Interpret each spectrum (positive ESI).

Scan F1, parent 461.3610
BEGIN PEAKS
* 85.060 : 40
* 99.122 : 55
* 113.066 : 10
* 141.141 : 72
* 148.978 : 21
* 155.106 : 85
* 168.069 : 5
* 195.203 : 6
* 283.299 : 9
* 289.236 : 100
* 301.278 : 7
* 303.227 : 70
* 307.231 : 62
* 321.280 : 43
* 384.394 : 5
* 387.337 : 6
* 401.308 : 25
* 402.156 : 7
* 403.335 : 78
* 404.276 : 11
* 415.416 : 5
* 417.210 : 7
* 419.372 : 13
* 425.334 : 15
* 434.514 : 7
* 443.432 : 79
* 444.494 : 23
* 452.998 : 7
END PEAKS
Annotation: Best ion formula, uncertain: C29H49O4+. Much of the strong signal is not assigned to this ion. tR 87.3 min.

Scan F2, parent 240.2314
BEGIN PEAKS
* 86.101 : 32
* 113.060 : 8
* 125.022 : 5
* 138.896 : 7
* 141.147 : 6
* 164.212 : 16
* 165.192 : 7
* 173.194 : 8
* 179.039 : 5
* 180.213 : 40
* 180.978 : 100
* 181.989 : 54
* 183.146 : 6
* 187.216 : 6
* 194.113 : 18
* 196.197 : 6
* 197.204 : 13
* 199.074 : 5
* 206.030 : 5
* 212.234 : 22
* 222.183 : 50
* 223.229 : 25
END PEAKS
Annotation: Best ion formula, uncertain: C15H30NO+. Much of the strong signal is not assigned to this ion. tR 87.4 min.

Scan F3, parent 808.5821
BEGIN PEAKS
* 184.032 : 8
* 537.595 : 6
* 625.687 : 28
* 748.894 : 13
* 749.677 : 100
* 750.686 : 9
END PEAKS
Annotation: Best ion formula, uncertain: C46H83NO8P+. Much of the strong signal is not assigned to this ion. tR 87.4 min.

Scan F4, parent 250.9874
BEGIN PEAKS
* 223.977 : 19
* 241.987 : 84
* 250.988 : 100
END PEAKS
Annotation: Reads as inorganic or metal-containing ion. Confidence 0.80. tR 87.6 min.

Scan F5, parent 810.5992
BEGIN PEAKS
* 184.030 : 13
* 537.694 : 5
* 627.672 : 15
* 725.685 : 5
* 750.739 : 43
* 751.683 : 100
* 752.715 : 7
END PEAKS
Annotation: Composition C46H85NO8P+; not identified further. Much of the strong signal is not assigned to this ion. tR 87.7 min.

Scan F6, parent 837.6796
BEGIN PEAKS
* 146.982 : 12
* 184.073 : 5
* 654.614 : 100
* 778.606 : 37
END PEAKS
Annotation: Likely the lipid SM 42:1;O2 (C47H95N2O6P, [M+Na]+). Confidence 0.83. tR 87.7 min.
Peaks:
778.606 C44H86NNaO6P+ (C3H9N lost)
146.982 C2H5NaO4P+

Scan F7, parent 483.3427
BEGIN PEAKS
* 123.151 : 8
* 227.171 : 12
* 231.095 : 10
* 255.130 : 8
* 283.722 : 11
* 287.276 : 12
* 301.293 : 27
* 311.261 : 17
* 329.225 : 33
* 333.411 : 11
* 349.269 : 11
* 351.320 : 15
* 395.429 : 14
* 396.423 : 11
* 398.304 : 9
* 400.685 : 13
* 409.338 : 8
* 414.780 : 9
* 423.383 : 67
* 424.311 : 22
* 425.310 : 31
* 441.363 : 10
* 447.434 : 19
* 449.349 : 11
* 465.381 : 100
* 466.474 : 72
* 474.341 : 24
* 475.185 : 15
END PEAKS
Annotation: Best ion formula, uncertain: C29H48NaO4+. This ion alone may not settle the call. Much of the strong signal is not assigned to this ion. tR 87.9 min.

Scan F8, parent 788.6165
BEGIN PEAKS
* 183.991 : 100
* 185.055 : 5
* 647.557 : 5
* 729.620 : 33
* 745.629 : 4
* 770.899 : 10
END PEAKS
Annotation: Best ion formula, uncertain: C44H87NO8P+. This scan alone may not settle the call. Confidence 0.69. tR 88.0 min.
Peaks:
647.557 C41H75O5+
183.991 C7H5O4P+•

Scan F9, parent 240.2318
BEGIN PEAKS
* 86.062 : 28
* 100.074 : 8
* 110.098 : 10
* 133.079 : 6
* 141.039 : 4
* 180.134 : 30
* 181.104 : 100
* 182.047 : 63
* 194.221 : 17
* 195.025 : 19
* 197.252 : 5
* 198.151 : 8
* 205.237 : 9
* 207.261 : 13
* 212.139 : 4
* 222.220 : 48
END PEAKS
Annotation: Best ion formula, uncertain: C15H30NO+. Much of the strong signal is not assigned to this ion. tR 88.4 min.

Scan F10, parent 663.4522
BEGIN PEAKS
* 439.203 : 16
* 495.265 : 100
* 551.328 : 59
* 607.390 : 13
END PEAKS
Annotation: Likely Tris(2,4-di-tert-butylphenyl)phosphate, CC(C)(C)c1ccc(OP(=O)(Oc2ccc(C(C)(C)C)cc2C(C)(C)C)Oc2ccc(C(C)(C)C)cc2C(C)(C)C)c(C(C)(C)C)c1 (C42H63O4P, [M+H]+). Likely class: Organic phosphoric acids and derivatives. Confidence 0.80. tR 88.5 min.
Peaks:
607.390 C38H56O4P+ (C4H8 lost)
551.328 C34H48O4P+
495.265 C30H40O4P+
439.203 C26H32O4P+
Ranked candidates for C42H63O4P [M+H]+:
Tris(2,4-di-tert-butylphenyl)phosphate, CC(C)(C)c1ccc(OP(=O)(Oc2ccc(C(C)(C)C)cc2C(C)(C)C)Oc2ccc(C(C)(C)C)cc2C(C)(C)C)c(C(C)(C)C)c1, p=80%
tris(3,5-ditert-butylphenyl) phosphate, CC(C)(C)c1cc(OP(=O)(Oc2cc(C(C)(C)C)cc(C(C)(C)C)c2)Oc2cc(C(C)(C)C)cc(C(C)(C)C)c2)cc(C(C)(C)C)c1, p=4%
none of these, p=16%

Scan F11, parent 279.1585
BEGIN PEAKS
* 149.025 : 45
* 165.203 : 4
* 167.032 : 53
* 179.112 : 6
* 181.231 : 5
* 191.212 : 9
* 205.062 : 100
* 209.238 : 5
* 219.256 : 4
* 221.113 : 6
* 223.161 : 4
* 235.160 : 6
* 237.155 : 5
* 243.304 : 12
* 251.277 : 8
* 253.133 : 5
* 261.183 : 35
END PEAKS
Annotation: Composition C16H23O4+; not identified further. This scan alone may not settle the call. Much of the strong signal is not assigned to this ion. tR 88.6 min.

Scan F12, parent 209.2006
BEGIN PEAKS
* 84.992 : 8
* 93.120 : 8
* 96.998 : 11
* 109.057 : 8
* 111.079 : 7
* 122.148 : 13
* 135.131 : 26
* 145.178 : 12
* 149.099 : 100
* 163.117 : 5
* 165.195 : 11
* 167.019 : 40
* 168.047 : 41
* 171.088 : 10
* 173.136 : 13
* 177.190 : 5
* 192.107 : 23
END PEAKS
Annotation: Composition C13H25N2+; not identified further. This scan alone may not settle the call. Much of the strong signal is not assigned to this ion. tR 88.7 min.

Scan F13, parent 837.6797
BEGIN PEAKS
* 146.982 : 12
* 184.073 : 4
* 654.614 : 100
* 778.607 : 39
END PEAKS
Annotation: Likely the lipid SM 42:1;O2 (C47H95N2O6P, [M+Na]+). Confidence 0.83. tR 88.8 min.
Peaks:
778.607 C44H86NNaO6P+ (C3H9N lost)
146.982 C2H5NaO4P+

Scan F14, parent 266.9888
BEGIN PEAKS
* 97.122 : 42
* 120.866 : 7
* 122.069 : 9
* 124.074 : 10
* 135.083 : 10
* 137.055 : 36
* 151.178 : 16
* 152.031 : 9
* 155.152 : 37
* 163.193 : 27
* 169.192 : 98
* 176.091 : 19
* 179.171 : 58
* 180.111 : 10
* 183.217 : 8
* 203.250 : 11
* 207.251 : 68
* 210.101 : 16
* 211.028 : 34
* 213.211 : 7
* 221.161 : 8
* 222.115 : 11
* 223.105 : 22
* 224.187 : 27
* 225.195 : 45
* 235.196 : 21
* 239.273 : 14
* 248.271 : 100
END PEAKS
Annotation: Reads as inorganic or metal-containing ion. This scan alone may not settle the call. Confidence 0.78. tR 88.8 min.

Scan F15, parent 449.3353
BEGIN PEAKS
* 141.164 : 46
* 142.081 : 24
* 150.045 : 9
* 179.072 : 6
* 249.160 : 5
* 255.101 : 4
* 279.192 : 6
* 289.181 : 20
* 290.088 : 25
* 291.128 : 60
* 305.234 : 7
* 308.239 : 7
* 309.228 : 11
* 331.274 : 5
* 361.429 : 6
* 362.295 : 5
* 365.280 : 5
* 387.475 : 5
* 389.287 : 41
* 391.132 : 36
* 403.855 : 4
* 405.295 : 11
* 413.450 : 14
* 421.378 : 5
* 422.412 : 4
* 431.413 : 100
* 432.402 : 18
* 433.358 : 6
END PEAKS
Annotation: Best ion formula, uncertain: C26H45N2O4+. This scan alone may not settle the call. Much of the strong signal is not assigned to this ion. tR 89.0 min.

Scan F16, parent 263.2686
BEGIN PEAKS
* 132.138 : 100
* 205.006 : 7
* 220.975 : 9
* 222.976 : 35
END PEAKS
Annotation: Best ion formula, uncertain: C14H35N2O2+. Confidence 0.81. tR 89.3 min.
Peaks:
132.138 C7H18NO+

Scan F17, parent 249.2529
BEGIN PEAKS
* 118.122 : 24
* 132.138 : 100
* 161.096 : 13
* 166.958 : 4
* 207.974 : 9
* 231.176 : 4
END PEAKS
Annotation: Low-mass fragments fit 132.138 C7H18NO+, 118.122 C6H16NO+. tR 89.5 min.

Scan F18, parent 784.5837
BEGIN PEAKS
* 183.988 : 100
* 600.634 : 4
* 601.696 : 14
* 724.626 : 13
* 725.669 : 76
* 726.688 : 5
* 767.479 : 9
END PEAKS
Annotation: Best ion formula, uncertain: C44H83NO8P+. This scan alone may not settle the call. tR 89.6 min.

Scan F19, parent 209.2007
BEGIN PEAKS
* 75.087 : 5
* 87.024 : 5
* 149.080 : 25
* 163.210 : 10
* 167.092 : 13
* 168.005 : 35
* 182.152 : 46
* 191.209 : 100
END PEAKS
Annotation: Composition C13H25N2+; not identified further. This scan alone may not settle the call. Much of the strong signal is not assigned to this ion. tR 89.8 min.

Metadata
Organism or sample type: Papio anubis
Instrument: LTQ Orbitrap Velos (Thermo Scientific)
Material: fetal cardiac tissue
Project: MetaboLights MTBLS426 - GNPS Sexual dimorphism in the fetal cardiac response to maternal nutrient restriction.
Tags: Papio anubis
Repository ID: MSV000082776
